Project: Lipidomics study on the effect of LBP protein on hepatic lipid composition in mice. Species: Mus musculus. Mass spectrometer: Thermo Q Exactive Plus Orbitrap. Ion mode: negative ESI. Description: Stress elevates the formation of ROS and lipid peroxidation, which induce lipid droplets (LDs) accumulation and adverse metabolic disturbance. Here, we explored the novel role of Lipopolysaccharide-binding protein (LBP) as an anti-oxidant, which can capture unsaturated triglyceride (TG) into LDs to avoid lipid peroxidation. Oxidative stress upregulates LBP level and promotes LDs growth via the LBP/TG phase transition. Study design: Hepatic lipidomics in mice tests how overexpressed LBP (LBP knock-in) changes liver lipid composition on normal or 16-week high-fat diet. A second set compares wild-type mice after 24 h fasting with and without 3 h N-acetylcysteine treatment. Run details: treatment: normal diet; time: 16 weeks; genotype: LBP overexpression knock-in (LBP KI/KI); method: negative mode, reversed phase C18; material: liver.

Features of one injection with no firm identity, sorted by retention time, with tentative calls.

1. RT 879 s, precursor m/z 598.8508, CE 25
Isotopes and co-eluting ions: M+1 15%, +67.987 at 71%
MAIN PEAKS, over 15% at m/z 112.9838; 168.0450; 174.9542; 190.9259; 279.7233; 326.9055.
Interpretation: Reads as inorganic or metal-containing ion. Estimated probability 0.80.

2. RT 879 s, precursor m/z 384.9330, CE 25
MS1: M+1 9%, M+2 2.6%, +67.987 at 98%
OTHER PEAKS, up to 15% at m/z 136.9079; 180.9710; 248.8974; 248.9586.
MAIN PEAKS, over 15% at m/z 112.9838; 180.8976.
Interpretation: Reads as inorganic or metal-containing ion. Estimated probability 0.80.

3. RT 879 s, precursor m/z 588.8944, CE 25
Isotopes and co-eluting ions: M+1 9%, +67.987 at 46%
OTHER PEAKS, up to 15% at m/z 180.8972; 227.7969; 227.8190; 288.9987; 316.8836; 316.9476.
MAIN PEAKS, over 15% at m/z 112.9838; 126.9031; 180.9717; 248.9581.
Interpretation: Reads as inorganic or metal-containing ion. Estimated probability 0.80.

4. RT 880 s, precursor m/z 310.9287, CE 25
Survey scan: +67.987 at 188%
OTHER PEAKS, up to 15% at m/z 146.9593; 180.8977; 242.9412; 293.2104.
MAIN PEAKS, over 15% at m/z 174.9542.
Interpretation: Reads as inorganic or metal-containing ion. Estimated probability 0.80.

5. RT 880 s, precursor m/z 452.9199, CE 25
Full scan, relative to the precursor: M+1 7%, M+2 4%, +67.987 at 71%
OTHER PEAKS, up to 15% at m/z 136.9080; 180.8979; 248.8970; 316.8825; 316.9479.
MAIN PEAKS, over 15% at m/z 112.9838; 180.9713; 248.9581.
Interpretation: Reads as inorganic or metal-containing ion. Estimated probability 0.80.

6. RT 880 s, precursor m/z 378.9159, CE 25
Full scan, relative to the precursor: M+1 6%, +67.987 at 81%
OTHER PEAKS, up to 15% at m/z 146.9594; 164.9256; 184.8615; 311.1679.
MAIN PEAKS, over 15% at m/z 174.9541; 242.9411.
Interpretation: Reads as inorganic or metal-containing ion. Estimated probability 0.80.

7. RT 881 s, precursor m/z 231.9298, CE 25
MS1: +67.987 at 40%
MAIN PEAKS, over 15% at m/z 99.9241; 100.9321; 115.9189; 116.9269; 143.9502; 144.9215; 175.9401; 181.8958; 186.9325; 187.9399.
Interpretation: Reads as inorganic or metal-containing ion. Estimated probability 0.80.

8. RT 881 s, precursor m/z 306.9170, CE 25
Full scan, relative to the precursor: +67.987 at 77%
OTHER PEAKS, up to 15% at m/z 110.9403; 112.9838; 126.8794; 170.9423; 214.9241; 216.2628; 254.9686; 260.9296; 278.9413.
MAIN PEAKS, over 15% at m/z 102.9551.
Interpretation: Reads as inorganic or metal-containing ion. Estimated probability 0.80.

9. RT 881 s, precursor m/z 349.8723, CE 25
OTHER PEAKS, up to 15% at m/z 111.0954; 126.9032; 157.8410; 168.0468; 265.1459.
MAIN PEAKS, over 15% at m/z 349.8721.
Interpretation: Reads as inorganic or metal-containing ion. A better scan would help confirm this. Estimated probability 0.78.

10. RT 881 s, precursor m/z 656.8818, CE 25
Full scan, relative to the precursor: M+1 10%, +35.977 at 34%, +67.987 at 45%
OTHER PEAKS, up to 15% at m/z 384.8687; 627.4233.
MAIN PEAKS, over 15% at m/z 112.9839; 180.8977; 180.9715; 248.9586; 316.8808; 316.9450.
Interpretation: Reads as inorganic or metal-containing ion. Estimated probability 0.80.

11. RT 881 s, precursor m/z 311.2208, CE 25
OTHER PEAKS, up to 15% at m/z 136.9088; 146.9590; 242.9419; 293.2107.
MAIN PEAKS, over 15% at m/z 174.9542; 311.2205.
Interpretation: Tentative composition C18H31O4-. Some main peaks are unassigned, so the spectrum may be mixed. The spectrum may be mixed.

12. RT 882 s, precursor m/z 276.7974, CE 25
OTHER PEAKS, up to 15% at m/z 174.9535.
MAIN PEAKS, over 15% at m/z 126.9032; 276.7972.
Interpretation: Reads as inorganic or metal-containing ion. A better scan would help confirm this. Estimated probability 0.78.

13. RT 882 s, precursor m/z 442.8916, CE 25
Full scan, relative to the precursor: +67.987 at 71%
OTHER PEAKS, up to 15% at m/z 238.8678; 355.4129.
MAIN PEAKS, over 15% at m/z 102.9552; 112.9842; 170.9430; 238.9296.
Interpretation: Reads as inorganic or metal-containing ion. Estimated probability 0.80.

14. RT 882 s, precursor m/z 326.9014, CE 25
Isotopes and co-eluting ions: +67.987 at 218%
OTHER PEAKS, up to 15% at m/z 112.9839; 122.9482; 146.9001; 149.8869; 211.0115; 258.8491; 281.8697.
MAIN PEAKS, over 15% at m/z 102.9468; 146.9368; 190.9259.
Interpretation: Reads as inorganic or metal-containing ion. Estimated probability 0.80.

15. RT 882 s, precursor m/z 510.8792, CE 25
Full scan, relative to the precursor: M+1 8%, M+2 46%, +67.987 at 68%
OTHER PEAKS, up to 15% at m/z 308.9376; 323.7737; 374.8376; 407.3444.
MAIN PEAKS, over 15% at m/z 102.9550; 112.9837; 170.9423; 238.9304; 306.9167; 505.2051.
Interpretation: Reads as inorganic or metal-containing ion. Estimated probability 0.80.

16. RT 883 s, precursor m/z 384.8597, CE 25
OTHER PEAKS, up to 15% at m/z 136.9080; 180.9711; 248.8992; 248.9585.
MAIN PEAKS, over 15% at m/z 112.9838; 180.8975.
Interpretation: Reads as inorganic or metal-containing ion. Estimated probability 0.80. The spectrum may be mixed.

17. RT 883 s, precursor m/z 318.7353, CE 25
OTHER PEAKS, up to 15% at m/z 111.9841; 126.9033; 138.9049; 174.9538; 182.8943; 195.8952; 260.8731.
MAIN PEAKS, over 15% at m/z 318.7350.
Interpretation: Reads as inorganic or metal-containing ion. Estimated probability 0.80.

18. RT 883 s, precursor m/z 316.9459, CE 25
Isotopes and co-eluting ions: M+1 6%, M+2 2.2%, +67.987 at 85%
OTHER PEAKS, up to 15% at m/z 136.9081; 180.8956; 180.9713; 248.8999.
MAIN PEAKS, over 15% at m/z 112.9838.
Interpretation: Reads as inorganic or metal-containing ion. Estimated probability 0.80.

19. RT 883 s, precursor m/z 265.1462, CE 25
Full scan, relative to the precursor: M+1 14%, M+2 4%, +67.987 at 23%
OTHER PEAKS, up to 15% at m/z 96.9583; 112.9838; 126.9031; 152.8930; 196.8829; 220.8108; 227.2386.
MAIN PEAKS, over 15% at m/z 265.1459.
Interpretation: Reads as inorganic or metal-containing ion. Estimated probability 0.80.

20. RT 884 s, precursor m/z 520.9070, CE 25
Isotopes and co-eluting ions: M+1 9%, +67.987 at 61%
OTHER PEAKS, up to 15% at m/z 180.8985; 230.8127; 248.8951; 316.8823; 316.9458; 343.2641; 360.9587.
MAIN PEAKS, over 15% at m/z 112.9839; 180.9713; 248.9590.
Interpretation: Reads as inorganic or metal-containing ion. Estimated probability 0.80.

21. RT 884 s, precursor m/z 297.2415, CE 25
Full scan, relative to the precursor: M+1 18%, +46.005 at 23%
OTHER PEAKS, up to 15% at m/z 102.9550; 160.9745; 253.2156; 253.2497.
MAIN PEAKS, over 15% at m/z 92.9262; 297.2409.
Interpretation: Reads as inorganic or metal-containing ion. Estimated probability 0.80.

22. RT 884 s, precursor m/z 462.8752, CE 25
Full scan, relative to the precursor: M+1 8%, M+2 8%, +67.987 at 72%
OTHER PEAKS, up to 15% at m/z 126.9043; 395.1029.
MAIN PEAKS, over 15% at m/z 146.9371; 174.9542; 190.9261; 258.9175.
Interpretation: Reads as inorganic or metal-containing ion. Estimated probability 0.80.

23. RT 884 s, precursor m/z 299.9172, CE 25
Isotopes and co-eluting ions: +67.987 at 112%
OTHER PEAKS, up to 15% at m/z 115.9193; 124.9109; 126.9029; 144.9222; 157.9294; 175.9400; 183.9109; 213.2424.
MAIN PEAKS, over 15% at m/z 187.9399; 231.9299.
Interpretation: Reads as inorganic or metal-containing ion. Estimated probability 0.80.

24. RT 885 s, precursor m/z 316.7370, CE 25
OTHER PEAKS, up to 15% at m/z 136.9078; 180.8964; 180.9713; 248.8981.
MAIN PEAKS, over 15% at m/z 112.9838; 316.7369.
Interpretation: Reads as inorganic or metal-containing ion. Estimated probability 0.80. The spectrum may be mixed.

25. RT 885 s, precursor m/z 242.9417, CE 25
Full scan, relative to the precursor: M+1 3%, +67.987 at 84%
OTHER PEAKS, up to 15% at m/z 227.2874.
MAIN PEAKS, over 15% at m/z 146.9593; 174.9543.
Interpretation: Reads as inorganic or metal-containing ion. A better scan would help confirm this. Estimated probability 0.78.

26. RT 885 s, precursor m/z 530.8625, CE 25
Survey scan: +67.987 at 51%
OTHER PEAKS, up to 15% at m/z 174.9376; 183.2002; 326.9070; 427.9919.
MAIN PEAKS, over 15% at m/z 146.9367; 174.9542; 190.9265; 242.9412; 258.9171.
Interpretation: Reads as inorganic or metal-containing ion. Estimated probability 0.80.

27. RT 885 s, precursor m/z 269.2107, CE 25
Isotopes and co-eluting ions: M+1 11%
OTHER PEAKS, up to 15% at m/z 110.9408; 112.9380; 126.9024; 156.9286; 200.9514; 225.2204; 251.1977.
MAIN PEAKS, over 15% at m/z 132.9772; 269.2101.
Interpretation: Tentative composition C16H29O3-. A better scan would help confirm this.

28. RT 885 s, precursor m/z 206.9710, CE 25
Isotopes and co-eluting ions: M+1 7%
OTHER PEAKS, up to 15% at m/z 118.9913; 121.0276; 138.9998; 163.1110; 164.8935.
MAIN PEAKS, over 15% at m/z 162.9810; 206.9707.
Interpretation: Reads as inorganic or metal-containing ion. A better scan would help confirm this. Estimated probability 0.78.

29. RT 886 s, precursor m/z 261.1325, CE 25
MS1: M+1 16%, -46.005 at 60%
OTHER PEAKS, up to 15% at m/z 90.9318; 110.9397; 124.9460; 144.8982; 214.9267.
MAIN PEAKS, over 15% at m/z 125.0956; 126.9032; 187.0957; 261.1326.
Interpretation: Tentative composition C12H21O6-. A better scan would help confirm this. Estimated probability 0.83.
Peaks:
  261.1326: C12H21O6- precursor
  187.0957: C9H15O4- loss of C3H6O2
  125.0956: C8H13O-

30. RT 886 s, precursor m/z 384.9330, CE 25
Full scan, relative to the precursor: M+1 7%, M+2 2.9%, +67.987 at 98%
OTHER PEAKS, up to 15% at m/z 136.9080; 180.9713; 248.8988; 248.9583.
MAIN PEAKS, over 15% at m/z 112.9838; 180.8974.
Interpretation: Reads as inorganic or metal-containing ion. Estimated probability 0.80.

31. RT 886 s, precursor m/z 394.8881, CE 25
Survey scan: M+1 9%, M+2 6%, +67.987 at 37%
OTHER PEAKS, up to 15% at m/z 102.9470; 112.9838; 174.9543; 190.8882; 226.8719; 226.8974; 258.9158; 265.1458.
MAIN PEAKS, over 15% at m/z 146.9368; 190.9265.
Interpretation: Reads as inorganic or metal-containing ion. Estimated probability 0.80.

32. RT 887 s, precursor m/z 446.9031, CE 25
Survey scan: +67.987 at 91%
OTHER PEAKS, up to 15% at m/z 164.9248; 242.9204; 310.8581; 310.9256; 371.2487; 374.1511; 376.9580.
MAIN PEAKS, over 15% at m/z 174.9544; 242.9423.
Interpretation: Reads as inorganic or metal-containing ion. Estimated probability 0.80.

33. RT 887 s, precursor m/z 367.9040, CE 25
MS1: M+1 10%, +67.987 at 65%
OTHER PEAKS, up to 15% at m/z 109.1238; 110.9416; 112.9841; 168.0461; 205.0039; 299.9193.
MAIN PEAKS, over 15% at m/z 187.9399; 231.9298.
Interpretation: Reads as inorganic or metal-containing ion. Estimated probability 0.80.

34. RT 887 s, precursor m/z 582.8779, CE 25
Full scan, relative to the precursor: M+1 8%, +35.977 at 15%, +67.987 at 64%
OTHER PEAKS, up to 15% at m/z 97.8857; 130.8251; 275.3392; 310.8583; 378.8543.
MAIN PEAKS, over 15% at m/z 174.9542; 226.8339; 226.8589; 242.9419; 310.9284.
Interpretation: Reads as inorganic or metal-containing ion. Estimated probability 0.80.
